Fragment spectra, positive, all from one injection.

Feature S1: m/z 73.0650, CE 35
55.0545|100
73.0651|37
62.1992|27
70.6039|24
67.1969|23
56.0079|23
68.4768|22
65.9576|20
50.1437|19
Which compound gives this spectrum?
The ion is C4H9O+. Much of the strong signal is not assigned to this ion. Eluted at 268 s.

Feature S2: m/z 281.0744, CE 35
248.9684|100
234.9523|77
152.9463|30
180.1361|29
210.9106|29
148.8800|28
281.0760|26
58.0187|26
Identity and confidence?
The ion is C10H14N2NaO6+. Another ion of the same compound would help confirm this. Much of the strong signal is not assigned to this ion. Eluted at 270 s.

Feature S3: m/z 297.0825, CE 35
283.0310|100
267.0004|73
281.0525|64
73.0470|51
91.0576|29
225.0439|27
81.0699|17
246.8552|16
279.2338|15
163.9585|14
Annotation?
Probably not a sample metabolite as such: iron adduct ion, FeC10H25O4S+. Confidence 0.68. The spectrum may be mixed. Eluted at 270 s.

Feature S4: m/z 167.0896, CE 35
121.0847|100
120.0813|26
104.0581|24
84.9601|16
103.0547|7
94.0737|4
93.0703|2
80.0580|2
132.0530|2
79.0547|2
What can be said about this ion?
The ion is C9H12NO2+. What was isolated is the M+1 isotope of that ion. Eluted at 271 s.

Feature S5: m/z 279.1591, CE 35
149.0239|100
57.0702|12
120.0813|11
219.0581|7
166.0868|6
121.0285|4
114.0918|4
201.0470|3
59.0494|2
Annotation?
Candidate ion formulas, none certain: C16H23O4+ (score 0.74, explains 55%). If right, neutral C16H22O4, [M+H]+. Under C16H23O4+: assigned ions: 149.0239 C8H5O3+, 57.0702 C4H9+. Eluted at 271 s.

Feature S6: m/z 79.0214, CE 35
63.9981|100
79.0216|73 [precursor]
61.0109|18 [C2H5S+]
52.0281|6
53.7683|6
69.2131|6
63.8530|6
77.4674|6
60.6867|6
68.6999|6
Annotation?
C2H7OS+; most likely C2H6OS as [M+H]+. No structure assigned. Confidence 0.75. Eluted at 271 s.
Candidates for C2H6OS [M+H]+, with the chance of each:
  0.15 Dimethyl sulfoxide, C[S+](C)[O-]
  0.85 not listed

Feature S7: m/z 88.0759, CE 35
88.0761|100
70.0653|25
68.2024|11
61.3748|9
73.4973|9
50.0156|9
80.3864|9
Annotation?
The ion is C4H10NO+. A better scan would help confirm this. Eluted at 272 s.

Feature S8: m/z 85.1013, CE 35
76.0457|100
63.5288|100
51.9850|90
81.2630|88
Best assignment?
Best ion formula, uncertain: C6H13+. A better scan would help confirm this. Much of the strong signal is not assigned to this ion. The spectrum may be mixed. Eluted at 272 s.

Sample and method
Source: Vibrio cholerae
Mass spectrometer: Thermo Fusion Orbitrap
Material: bacterial cells
Strain: N16961 background
Method: rp pos
Run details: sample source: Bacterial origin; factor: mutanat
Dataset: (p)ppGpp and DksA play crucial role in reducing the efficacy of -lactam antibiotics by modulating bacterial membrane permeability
